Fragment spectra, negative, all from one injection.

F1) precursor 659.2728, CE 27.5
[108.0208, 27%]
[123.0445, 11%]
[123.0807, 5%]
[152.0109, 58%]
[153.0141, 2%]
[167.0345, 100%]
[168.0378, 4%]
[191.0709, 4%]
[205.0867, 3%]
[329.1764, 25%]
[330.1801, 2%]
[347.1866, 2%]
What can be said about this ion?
By mass alone: 108.0208 C4H2N3O-. Candidate ion formulas, none certain: C35H39N4O9- 0.19.

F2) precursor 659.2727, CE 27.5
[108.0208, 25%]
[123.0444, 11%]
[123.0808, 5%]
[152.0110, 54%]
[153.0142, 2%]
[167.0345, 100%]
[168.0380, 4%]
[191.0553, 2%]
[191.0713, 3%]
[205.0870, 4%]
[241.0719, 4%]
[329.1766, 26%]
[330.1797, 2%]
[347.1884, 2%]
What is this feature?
By mass alone: 108.0208 C4H2N3O-. Candidate ion formulas, none certain: C35H39N4O9- 0.21.

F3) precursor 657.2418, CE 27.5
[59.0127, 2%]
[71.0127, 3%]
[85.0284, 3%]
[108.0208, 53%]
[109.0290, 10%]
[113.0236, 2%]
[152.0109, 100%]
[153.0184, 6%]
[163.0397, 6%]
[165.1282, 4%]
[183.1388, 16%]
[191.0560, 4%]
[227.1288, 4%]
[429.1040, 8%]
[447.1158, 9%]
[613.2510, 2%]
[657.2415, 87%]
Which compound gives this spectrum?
By mass alone: 108.0208 C4H2N3O-. Candidate ion formulas, none certain: C33H31F2N8O5- 0.80; C31H37N4O12- 0.20. If right, neutral C33H32F2N8O5, [M-H]-.

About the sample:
Organism listed for the study: Solidago canadensis
MS platform: Q Exactive
Project: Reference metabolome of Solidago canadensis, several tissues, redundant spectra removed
